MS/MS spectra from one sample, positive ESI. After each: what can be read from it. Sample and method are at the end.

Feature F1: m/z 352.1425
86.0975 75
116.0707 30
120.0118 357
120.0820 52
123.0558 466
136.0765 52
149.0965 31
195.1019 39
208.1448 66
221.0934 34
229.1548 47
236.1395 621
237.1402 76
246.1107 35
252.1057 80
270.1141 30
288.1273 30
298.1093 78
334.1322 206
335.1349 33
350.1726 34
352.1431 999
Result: Losses from the precursor: H2O to 334.1322. Ion formula probably C14H26NO7S+. A better scan would help confirm this. Retention time: 2.5 min.

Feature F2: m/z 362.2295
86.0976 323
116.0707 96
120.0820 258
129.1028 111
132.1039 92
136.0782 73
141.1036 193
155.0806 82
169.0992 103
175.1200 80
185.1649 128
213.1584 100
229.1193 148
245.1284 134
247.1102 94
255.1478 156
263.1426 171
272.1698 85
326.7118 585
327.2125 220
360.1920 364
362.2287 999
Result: Fragments with one fitting formula: 129.1028 C6H13N2O+, 120.0820 C8H10N+, 116.0707 C5H10NO2+. Commonly read as 120.0820 (phenylalanine immonium), though other structures fit. Retention time: 2.5 min.

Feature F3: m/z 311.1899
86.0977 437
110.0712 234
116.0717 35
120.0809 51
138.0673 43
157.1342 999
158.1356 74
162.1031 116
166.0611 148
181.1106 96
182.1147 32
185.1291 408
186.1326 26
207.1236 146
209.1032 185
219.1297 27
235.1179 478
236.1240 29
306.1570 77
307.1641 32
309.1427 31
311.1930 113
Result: Fragments with one fitting formula: 162.1031 C9H12N3+, 157.1342 C8H17N2O+, 120.0809 C8H10N+, 110.0712 C5H8N3+. Commonly read as 110.0712 (histidine immonium), though other structures fit. Retention time: 2.5 min.

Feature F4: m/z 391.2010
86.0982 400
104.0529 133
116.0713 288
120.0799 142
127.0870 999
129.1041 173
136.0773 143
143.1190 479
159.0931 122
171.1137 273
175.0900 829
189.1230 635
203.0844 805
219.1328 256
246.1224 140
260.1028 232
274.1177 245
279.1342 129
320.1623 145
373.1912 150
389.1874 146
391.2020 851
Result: Losses from the precursor: H2O to 373.1912. Ion C16H31N4O5S+, likely [M+H]+ of C16H30N4O5S; structure open. Estimated probability 0.76. Retention time: 2.5 min.
Ranked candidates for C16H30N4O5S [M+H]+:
  CCC(C)C(NC(=O)CNC(=O)C(CCSC)NC(=O)C(C)N)C(=O)O (in silico) (0.06)
  CCC(C)C(NC(=O)CNC(=O)C(CCSC)NC(=O)CCN)C(=O)O (0.06)
  other (0.88)

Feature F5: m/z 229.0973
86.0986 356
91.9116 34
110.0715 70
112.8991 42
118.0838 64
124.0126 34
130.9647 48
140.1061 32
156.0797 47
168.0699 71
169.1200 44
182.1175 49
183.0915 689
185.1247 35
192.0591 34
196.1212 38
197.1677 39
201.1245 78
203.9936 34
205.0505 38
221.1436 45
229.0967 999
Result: Losses from the precursor: CH2O2 to 183.0915. Ion C13H13N2O2+, likely [M+H]+ of C13H12N2O2; structure open. Estimated probability 0.77. Retention time: 2.4 min.

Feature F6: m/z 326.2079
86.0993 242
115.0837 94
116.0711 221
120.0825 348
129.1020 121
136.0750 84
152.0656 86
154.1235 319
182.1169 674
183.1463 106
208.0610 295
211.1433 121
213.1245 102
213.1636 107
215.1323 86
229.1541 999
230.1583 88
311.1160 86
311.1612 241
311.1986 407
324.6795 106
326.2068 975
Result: Ion formula probably C16H28N3O4+. Retention time: 2.6 min.

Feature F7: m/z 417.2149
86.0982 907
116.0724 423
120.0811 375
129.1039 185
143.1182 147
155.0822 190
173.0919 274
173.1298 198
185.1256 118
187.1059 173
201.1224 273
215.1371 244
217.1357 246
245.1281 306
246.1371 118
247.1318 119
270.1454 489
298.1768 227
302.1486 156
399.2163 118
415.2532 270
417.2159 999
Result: Ion formula probably C21H29N4O5+. A better scan would help confirm this. Retention time: 2.5 min.

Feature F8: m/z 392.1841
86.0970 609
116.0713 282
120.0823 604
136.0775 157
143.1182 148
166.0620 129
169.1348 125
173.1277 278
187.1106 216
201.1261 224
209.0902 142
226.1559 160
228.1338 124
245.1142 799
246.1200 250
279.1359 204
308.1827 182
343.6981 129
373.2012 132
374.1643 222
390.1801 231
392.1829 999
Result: Fragments with one fitting formula: 169.1348 C9H17N2O+, 116.0713 C5H10NO2+, 86.0970 C5H12N+. Commonly read as 86.0970 (leucine or isoleucine immonium), though other structures fit. Retention time: 2.4 min.

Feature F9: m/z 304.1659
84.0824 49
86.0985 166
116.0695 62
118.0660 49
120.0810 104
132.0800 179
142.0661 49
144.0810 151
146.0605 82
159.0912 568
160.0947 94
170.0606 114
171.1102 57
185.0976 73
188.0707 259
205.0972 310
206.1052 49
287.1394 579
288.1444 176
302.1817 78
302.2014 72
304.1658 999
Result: Losses from the precursor: NH3 to 287.1394. [M+H]+ of C16H21N3O3; probably Val-trp, CC(C)C(N)C(=O)NC(Cc1c[nH]c2ccccc12)C(=O)O or a near isomer. Likely class: Carboxylic acids and derivatives. Estimated probability 0.77. Retention time: 2.4 min.
Ranked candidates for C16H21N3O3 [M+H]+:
  tryptophylvaline, CC(C)C(NC(=O)C(N)Cc1c[nH]c2ccccc12)C(=O)O (0.11)
  Val-trp, CC(C)C(N)C(=O)NC(Cc1c[nH]c2ccccc12)C(=O)O (0.10)
  other (0.79)

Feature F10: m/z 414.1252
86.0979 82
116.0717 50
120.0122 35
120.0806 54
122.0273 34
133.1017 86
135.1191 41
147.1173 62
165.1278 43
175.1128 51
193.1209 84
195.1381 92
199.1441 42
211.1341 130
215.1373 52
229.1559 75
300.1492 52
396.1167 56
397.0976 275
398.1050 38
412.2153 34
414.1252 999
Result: Losses from the precursor: H2O to 396.1167. Fragments with one fitting formula: 147.1173 C11H15+, 133.1017 C10H13+, 120.0806 C8H10N+, 116.0717 C5H10NO2+. Commonly read as 120.0806 (phenylalanine immonium), though other structures fit. Retention time: 2.6 min.

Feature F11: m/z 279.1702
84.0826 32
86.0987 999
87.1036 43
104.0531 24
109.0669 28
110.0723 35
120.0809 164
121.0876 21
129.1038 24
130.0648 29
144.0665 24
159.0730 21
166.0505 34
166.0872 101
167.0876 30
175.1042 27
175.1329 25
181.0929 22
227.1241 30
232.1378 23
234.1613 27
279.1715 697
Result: Ion formula probably C15H23N2O3+. Retention time: 2.6 min.

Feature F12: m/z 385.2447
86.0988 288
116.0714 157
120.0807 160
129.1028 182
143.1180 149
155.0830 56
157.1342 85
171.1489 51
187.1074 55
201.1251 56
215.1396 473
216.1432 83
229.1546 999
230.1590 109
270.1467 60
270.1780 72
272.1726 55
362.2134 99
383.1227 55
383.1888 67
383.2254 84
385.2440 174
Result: Ion C18H33N4O5+, likely [M+H]+ of C18H32N4O5; structure open. Estimated probability 0.90. Retention time: 2.6 min.

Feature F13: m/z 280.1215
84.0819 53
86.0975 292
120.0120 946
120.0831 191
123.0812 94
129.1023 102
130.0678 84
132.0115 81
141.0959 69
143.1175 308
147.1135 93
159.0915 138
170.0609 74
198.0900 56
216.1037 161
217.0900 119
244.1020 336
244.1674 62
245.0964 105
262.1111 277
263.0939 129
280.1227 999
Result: Losses from the precursor: H2O to 262.1111, 2 H2O to 244.1020. Ion C11H22NO5S+, likely [M+H]+ of C11H21NO5S; structure open. Likely class: Carboxylic acids and derivatives. A better scan would help confirm this. Estimated probability 0.92. Retention time: 2.5 min.
Ranked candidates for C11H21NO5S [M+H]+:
  CCCCCC(O)C(SCC(N)C(=O)O)C(=O)O (in silico) (0.14)
  other (0.86)

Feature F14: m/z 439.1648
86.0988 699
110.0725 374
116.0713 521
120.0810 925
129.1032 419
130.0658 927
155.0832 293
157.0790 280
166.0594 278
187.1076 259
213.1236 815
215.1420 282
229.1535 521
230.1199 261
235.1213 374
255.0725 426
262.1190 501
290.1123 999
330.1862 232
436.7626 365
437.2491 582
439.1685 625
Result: Fragments with one fitting formula: 130.0658 C9H8N+, 129.1032 C6H13N2O+, 120.0810 C8H10N+, 116.0713 C5H10NO2+. Commonly read as 130.0658 (indole methylene), 120.0810 (phenylalanine immonium), though other structures fit. Retention time: 2.5 min.

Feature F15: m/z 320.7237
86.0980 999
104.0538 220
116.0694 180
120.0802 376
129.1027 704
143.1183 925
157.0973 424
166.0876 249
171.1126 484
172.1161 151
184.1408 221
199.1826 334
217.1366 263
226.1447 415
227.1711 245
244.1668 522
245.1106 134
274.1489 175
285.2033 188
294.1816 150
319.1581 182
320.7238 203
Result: Unassigned. Retention time: 2.5 min.

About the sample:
Sample origin: Mus musculus
Acquired on: maXis
Preparation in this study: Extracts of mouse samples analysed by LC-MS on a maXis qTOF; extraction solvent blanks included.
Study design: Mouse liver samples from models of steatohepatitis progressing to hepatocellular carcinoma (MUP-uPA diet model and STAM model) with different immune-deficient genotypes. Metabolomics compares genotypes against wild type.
Sample: model: MUP-uPA; genotype: wild type
Project: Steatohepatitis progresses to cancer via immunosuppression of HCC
Tags: HCC, NAFLD, NASH
Accession: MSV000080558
